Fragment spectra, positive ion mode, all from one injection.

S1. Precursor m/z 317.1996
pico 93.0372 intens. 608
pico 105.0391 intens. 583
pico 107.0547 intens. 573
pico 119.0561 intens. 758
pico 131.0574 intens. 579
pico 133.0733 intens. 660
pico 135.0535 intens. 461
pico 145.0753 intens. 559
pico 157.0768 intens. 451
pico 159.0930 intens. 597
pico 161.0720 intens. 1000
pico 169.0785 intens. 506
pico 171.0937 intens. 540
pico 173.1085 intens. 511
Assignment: Unassigned. Retention 2 s.

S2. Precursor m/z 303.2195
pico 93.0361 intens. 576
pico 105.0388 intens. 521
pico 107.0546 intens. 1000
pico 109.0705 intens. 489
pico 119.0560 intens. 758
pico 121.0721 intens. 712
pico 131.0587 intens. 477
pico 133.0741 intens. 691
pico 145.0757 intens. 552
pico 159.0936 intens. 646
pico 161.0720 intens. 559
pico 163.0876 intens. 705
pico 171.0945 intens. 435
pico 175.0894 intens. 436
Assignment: By mass alone: 145.0757 C9H9N2+. Retention 3 s.

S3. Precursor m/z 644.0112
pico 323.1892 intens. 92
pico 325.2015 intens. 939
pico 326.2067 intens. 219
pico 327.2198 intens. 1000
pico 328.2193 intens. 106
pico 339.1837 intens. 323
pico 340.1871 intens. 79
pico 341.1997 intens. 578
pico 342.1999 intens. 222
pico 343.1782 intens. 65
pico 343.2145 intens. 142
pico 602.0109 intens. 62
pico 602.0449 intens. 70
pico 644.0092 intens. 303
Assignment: Reads as inorganic or metal-containing ion. A better scan would help confirm this. (p = 0.78). Retention 8 s.

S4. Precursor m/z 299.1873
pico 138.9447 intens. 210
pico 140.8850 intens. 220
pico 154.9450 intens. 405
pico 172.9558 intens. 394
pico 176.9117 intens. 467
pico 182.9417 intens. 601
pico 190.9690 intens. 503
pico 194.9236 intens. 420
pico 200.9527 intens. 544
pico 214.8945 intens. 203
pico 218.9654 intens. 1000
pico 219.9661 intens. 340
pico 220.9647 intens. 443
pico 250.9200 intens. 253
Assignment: Reads as inorganic or metal-containing ion. (p = 0.80). Retention 13 s.

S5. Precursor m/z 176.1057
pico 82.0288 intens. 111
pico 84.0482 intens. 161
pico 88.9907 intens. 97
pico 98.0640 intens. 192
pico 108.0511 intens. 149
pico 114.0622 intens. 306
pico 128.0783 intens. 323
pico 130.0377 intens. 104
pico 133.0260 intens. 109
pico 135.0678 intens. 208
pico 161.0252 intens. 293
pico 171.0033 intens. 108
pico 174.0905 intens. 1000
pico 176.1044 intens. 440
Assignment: By mass alone: 82.0288 C4H4NO+. Retention 18 s.

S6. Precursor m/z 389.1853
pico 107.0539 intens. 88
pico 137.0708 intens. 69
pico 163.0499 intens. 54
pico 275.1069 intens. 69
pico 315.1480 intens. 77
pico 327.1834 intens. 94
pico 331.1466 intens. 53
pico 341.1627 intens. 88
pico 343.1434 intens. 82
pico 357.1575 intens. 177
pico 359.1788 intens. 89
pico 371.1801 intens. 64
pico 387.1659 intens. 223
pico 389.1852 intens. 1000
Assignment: Tentative composition C24H25N2O3+. A better scan would help confirm this. Retention 51 s.

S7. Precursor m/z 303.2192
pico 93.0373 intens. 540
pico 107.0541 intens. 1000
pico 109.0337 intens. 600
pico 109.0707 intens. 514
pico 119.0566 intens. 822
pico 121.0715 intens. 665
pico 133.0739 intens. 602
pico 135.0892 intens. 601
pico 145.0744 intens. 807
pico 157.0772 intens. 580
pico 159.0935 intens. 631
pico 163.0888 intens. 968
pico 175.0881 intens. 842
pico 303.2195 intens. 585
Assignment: Not annotated. Retention 76 s.

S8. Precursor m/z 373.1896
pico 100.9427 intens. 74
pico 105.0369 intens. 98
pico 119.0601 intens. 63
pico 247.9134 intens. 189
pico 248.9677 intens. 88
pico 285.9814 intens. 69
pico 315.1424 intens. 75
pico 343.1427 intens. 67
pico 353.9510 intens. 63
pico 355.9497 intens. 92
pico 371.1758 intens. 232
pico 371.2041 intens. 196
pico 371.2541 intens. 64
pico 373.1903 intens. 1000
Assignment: By mass alone: 119.0601 C7H7N2+. Retention 86 s.

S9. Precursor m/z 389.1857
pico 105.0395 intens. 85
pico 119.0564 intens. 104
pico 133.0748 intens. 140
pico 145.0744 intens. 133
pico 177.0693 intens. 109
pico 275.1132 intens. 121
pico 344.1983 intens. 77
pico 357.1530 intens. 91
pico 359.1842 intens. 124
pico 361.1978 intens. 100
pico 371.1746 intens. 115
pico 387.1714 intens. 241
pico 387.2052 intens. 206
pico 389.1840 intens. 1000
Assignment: Tentative composition C22H26N2NaO3+. This ion alone may not settle the call. Retention 96 s.

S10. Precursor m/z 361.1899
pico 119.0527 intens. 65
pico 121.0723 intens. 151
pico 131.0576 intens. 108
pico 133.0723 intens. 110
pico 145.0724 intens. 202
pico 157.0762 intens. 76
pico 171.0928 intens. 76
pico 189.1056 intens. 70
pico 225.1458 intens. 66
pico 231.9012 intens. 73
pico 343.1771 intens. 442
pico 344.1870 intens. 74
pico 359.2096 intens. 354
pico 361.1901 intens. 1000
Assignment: By mass alone: 157.0762 C10H9N2+. Retention 100 s.

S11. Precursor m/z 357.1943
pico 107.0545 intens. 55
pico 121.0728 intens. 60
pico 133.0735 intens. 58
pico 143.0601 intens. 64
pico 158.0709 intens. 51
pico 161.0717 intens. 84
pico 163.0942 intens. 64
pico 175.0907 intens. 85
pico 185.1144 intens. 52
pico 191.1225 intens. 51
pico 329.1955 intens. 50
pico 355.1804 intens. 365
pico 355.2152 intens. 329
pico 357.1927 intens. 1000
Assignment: By mass alone: 143.0601 C9H7N2+. Retention 107 s.

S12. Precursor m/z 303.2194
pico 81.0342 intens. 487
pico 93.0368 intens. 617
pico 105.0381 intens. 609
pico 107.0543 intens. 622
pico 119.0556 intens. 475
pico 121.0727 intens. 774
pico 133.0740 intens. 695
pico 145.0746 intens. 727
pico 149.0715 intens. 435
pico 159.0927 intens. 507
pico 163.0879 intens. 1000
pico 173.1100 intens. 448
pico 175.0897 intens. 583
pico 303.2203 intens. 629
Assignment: Unknown. Retention 112 s.

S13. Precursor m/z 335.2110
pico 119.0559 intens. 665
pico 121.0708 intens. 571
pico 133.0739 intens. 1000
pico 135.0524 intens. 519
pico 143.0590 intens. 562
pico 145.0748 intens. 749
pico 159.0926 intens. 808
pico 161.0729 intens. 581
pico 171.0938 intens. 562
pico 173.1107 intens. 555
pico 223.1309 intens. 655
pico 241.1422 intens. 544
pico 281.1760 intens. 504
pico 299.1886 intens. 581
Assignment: Neutral losses: 2 H2O to 299.1886. Retention 122 s.

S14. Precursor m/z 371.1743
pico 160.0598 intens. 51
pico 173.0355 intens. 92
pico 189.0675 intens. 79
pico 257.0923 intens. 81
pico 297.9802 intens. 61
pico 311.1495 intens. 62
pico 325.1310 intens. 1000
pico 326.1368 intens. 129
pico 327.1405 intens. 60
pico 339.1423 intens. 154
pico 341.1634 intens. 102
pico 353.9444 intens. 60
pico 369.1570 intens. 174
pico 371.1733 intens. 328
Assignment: Neutral losses: CH2O to 341.1634, C2H6O to 325.1310. Retention 149 s.

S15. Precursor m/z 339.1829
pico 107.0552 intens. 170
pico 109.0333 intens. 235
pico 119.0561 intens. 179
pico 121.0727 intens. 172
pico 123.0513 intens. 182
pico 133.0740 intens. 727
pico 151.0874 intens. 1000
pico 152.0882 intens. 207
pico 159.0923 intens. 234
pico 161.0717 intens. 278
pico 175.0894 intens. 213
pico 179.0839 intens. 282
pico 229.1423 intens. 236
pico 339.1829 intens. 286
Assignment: Not annotated. Retention 159 s.

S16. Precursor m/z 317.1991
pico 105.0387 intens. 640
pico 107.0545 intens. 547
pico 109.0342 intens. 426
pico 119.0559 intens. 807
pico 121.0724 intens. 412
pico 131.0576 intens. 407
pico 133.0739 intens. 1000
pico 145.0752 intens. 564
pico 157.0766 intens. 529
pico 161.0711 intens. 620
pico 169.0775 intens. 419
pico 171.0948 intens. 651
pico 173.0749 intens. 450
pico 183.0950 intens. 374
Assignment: Unassigned. Retention 161 s.

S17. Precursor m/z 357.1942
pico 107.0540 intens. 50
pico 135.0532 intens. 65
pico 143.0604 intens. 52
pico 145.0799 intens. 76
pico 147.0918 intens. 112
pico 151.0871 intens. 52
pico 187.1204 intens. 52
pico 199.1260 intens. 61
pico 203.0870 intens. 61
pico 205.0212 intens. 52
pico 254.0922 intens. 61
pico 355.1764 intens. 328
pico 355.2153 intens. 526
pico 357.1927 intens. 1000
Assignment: By mass alone: 147.0918 C9H11N2+, 143.0604 C9H7N2+. Retention 164 s.

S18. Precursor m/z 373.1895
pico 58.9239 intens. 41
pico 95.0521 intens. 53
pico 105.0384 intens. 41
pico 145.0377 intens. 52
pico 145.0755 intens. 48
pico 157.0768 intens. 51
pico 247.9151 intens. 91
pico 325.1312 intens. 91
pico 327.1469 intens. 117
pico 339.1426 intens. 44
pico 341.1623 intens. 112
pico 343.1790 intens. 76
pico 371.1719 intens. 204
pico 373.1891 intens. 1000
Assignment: Neutral losses: CH2O to 343.1790, CH4O to 341.1623, C2H6O to 327.1469. By mass alone: 145.0755 C9H9N2+. Retention 165 s.

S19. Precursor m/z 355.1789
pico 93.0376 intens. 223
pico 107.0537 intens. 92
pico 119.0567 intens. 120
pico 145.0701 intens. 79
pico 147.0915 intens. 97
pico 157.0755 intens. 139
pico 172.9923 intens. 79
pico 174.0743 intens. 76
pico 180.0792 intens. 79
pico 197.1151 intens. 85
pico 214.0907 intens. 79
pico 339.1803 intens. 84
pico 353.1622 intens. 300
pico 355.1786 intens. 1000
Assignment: By mass alone: 157.0755 C10H9N2+, 147.0915 C9H11N2+. Retention 177 s.

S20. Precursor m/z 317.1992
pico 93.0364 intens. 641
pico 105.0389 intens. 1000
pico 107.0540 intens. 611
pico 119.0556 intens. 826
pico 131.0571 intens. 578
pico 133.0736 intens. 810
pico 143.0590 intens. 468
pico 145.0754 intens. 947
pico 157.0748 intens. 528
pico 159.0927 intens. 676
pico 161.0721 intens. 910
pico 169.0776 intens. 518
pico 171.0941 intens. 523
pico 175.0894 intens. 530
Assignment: Unknown. Retention 186 s.

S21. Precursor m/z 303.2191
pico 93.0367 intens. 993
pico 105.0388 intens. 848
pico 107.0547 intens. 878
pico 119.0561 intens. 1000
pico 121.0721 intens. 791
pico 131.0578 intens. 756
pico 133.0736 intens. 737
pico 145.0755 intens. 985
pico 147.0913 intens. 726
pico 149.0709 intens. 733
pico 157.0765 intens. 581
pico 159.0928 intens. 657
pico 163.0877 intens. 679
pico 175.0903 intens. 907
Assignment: By mass alone: 157.0765 C10H9N2+, 147.0913 C9H11N2+. Retention 190 s.

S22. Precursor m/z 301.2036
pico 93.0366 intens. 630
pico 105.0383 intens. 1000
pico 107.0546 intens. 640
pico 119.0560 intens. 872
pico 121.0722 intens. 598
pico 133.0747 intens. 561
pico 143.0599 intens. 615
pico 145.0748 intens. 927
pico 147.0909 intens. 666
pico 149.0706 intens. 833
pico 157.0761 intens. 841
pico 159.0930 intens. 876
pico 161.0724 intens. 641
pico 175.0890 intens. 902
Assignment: By mass alone: 157.0761 C10H9N2+, 149.0706 C8H9N2O+, 143.0599 C9H7N2+. Retention 192 s.

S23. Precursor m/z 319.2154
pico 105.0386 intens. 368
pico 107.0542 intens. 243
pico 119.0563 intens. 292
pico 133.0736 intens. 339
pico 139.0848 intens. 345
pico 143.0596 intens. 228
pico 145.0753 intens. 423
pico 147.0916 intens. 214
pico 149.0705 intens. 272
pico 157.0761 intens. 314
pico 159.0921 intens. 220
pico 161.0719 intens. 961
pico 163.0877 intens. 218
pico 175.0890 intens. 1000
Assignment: By mass alone: 159.0921 C10H11N2+, 157.0761 C10H9N2+, 147.0916 C9H11N2+. Commonly read as 159.0921 (tryptophan immonium), though other structures fit. Retention 193 s.

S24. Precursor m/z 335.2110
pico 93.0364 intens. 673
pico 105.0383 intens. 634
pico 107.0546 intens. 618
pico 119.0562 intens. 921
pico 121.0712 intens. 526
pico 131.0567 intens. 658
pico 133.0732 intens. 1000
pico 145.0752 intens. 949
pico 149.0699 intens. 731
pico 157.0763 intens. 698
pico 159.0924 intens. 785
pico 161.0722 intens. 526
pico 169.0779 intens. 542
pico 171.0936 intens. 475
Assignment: By mass alone: 157.0763 C10H9N2+. Retention 204 s.

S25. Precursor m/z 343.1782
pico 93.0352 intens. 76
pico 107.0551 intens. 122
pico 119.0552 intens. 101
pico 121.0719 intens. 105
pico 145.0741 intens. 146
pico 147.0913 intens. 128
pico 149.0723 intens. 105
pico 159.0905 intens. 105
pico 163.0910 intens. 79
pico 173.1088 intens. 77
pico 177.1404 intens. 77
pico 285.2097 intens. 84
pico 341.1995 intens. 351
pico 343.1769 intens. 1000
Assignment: By mass alone: 147.0913 C9H11N2+. Retention 210 s.

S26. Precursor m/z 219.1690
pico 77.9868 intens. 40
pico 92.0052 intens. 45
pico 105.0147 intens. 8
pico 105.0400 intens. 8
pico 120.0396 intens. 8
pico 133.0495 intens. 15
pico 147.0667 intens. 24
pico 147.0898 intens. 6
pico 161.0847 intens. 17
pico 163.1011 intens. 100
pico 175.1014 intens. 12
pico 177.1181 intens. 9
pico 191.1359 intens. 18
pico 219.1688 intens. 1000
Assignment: Unassigned. Retention 212 s.

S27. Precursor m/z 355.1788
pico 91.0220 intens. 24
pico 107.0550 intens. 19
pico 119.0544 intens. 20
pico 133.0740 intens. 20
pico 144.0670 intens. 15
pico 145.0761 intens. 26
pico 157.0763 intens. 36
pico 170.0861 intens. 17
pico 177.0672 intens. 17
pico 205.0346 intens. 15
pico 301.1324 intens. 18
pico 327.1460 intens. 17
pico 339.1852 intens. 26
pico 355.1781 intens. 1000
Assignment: Neutral losses: C2H4 to 327.1460. By mass alone: 157.0763 C10H9N2+, 145.0761 C9H9N2+. Retention 213 s.

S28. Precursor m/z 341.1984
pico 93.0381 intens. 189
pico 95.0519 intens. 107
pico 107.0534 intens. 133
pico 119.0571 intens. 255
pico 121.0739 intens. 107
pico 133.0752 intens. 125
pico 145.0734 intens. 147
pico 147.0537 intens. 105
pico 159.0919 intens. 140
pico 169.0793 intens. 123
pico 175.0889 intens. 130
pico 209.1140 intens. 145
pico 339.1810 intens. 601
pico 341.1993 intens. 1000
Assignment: By mass alone: 159.0919 C10H11N2+. Commonly read as 159.0919 (tryptophan immonium), though other structures fit. Retention 216 s.

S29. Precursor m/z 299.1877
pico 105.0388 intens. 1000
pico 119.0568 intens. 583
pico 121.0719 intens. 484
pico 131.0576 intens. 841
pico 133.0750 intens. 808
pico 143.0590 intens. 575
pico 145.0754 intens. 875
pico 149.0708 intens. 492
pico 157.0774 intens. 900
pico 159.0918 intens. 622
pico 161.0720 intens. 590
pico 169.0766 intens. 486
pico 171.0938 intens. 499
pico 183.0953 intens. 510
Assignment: By mass alone: 159.0918 C10H11N2+. Commonly read as 159.0918 (tryptophan immonium), though other structures fit. Retention 220 s.

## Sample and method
Organism or sample type: Lobophytum sp.
Mass spectrometer: maXis
Material: soft coral extract
Project: Soft Coral Lobophytum in Sabang Island 2020
